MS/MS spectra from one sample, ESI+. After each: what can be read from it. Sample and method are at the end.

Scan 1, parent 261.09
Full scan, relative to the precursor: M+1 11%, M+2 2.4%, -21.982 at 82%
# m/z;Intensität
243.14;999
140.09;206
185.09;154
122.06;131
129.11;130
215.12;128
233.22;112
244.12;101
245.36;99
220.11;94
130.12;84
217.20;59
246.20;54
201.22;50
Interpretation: Ion formula probably C9H18NaO7+. The call may need more than this one scan. Eluted at 11.4 min. Energy setting: 35.

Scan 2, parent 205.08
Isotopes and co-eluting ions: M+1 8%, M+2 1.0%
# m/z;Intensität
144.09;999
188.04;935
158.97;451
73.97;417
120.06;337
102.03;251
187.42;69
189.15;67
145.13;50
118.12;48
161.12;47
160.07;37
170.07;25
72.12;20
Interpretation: Ion formula probably C7H13N2O5+. The call may need more than this one scan. Eluted at 11.4 min. Energy setting: 35.

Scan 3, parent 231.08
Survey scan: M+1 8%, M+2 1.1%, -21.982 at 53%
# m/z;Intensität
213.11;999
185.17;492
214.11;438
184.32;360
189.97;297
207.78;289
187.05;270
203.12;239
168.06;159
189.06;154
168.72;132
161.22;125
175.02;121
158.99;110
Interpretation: Ion formula probably C14H15OS+. The call may need more than this one scan. Eluted at 11.4 min. Energy setting: 35.

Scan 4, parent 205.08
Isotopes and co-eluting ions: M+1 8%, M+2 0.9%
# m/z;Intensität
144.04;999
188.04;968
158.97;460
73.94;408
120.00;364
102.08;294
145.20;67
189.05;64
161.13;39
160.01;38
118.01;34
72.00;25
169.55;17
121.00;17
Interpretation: Ion formula probably C7H13N2O5+. The call may need more than this one scan. Eluted at 11.4 min. Energy setting: 35.

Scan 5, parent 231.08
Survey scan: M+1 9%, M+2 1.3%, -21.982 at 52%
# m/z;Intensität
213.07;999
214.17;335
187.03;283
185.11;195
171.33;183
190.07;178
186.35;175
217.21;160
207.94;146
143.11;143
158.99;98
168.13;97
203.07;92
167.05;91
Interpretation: Ion formula probably C14H15OS+. The call may need more than this one scan. Eluted at 11.4 min. Energy setting: 35.

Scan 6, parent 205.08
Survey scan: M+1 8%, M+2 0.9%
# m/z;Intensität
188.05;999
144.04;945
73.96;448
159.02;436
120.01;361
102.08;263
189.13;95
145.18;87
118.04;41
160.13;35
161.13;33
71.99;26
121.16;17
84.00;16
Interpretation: Ion formula probably C7H13N2O5+. The call may need more than this one scan. Eluted at 11.5 min. Energy setting: 35.

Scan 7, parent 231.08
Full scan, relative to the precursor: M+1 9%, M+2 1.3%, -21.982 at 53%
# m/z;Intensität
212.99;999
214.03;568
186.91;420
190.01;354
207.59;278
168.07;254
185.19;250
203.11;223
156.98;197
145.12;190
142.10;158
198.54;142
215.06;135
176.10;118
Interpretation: Ion formula probably C14H15OS+. The call may need more than this one scan. Eluted at 11.5 min. Energy setting: 35.

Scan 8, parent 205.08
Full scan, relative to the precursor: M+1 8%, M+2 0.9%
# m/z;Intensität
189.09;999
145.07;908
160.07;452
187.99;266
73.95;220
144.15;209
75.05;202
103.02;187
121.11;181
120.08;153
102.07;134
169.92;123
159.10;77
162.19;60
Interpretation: Ion formula probably C7H13N2O5+. The call may need more than this one scan. Eluted at 11.5 min. Energy setting: 35.

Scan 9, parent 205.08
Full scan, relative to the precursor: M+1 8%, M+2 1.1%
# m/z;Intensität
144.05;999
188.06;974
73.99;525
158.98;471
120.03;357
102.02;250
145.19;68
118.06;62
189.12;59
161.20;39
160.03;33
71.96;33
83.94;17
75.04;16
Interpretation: Ion formula probably C7H13N2O5+. The call may need more than this one scan. Eluted at 11.5 min. Energy setting: 35.

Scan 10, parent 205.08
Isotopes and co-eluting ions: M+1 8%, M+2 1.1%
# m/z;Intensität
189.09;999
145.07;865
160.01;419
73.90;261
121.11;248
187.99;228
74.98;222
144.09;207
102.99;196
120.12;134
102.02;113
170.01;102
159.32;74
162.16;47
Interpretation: Ion formula probably C7H13N2O5+. The call may need more than this one scan. Eluted at 11.5 min. Energy setting: 35.

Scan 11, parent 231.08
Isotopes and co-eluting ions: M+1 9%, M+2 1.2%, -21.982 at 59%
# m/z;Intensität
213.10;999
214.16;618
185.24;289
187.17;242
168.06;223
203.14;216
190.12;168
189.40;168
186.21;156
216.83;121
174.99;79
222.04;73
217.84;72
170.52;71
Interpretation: Ion formula probably C14H15OS+. The call may need more than this one scan. Eluted at 11.5 min. Energy setting: 35.

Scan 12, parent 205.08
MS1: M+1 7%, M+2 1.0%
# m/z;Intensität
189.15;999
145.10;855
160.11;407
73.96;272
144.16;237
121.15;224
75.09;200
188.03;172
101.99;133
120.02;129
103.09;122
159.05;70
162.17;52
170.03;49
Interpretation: Ion formula probably C7H13N2O5+. The call may need more than this one scan. Eluted at 11.5 min. Energy setting: 35.

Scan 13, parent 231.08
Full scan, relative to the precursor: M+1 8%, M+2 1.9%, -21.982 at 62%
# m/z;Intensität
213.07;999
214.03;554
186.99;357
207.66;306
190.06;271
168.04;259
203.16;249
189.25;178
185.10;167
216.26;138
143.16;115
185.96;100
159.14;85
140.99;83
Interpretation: Ion formula probably C14H15OS+. The call may need more than this one scan. Eluted at 11.5 min. Energy setting: 35.

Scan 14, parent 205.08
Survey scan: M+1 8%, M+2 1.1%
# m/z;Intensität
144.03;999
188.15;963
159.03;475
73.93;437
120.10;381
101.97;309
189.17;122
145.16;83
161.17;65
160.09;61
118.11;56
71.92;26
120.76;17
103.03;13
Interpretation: Ion formula probably C7H13N2O5+. The call may need more than this one scan. Eluted at 11.6 min. Energy setting: 35.

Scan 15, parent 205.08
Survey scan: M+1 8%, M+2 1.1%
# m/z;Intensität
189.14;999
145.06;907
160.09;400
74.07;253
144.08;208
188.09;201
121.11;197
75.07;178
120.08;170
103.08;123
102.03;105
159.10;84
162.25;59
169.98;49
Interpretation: Ion formula probably C7H13N2O5+. The call may need more than this one scan. Eluted at 11.6 min. Energy setting: 35.

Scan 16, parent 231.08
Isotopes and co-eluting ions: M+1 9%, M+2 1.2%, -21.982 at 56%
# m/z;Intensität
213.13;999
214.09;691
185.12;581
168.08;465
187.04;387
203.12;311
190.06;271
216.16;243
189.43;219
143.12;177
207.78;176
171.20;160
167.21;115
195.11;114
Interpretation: Ion formula probably C14H15OS+. The call may need more than this one scan. Eluted at 11.6 min. Energy setting: 35.

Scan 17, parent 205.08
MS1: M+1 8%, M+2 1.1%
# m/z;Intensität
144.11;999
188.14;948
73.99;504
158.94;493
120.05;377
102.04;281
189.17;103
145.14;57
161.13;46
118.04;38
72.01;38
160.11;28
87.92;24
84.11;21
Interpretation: Ion formula probably C7H13N2O5+. The call may need more than this one scan. Eluted at 11.6 min. Energy setting: 35.

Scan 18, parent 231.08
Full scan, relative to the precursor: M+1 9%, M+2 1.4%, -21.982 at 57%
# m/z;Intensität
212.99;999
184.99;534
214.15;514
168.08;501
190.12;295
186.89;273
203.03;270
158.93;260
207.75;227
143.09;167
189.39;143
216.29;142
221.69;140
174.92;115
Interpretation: Ion formula probably C14H15OS+. The call may need more than this one scan. Eluted at 11.6 min. Energy setting: 35.

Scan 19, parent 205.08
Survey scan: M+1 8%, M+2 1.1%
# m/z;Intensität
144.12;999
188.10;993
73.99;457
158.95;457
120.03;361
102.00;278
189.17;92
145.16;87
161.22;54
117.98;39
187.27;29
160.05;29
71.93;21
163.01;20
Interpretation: Ion formula probably C7H13N2O5+. The call may need more than this one scan. Eluted at 11.6 min. Energy setting: 35.

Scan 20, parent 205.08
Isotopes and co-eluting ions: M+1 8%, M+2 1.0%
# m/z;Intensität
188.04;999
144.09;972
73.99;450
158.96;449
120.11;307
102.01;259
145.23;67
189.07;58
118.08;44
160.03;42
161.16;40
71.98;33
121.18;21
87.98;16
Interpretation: Ion formula probably C7H13N2O5+. The call may need more than this one scan. Eluted at 11.6 min. Energy setting: 35.

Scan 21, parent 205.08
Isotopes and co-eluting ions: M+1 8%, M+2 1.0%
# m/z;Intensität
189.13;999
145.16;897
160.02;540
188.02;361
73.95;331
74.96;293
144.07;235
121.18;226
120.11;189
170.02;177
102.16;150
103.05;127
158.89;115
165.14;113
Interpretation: Ion formula probably C7H13N2O5+. The call may need more than this one scan. Eluted at 11.7 min. Energy setting: 35.

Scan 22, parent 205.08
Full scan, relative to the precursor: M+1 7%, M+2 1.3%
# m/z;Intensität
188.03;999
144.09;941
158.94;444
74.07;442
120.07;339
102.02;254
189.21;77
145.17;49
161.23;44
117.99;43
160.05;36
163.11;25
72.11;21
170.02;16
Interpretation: Ion formula probably C7H13N2O5+. The call may need more than this one scan. Eluted at 11.7 min. Energy setting: 35.

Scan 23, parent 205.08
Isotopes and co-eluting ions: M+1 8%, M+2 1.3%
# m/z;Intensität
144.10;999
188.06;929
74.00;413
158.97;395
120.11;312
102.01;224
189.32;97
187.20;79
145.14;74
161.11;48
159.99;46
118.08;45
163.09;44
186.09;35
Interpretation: Ion formula probably C7H13N2O5+. The call may need more than this one scan. Eluted at 11.7 min. Energy setting: 35.

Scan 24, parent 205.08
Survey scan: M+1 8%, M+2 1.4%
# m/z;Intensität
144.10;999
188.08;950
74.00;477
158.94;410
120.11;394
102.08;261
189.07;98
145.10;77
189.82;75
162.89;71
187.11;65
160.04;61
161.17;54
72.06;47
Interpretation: Ion formula probably C7H13N2O5+. The call may need more than this one scan. Eluted at 11.7 min. Energy setting: 35.

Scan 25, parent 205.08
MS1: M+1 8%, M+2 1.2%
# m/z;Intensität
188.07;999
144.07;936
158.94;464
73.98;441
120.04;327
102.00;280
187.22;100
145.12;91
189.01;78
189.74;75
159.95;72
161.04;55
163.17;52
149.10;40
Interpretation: Ion formula probably C7H13N2O5+. The call may need more than this one scan. Eluted at 11.8 min. Energy setting: 35.

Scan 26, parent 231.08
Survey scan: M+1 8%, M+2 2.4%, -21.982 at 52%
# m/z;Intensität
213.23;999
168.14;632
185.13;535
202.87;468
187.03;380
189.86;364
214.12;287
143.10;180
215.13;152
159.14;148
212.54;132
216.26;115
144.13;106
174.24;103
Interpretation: Ion formula probably C14H15OS+. The call may need more than this one scan. Eluted at 11.8 min. Energy setting: 35.

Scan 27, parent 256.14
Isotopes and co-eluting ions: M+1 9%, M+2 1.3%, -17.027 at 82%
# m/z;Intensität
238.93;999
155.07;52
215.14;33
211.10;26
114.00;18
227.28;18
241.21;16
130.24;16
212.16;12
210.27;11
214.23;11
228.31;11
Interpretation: Ion formula probably C9H22NO7+. The call may need more than this one scan. Eluted at 11.8 min. Energy setting: 35.

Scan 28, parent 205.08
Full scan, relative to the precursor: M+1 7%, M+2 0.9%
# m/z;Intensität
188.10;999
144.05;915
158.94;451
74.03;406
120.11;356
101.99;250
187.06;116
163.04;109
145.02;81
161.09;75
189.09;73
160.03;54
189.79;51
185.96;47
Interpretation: Ion formula probably C10H14NaO3+. The call may need more than this one scan. Eluted at 11.8 min. Energy setting: 35.

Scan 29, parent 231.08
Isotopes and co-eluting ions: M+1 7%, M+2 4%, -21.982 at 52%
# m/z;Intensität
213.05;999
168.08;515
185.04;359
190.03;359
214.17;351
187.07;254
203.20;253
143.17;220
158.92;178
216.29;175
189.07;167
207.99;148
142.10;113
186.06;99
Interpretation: Ion formula probably C14H15OS+. The call may need more than this one scan. Eluted at 11.8 min. Energy setting: 35.

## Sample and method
Listed for the study as a whole: Medicago truncatula, blank sample
Instrument: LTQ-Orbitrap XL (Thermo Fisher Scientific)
This injection: organism: Medicago truncatula; treatment: Unlabeled; cultivar: Jemalong A17
Dataset: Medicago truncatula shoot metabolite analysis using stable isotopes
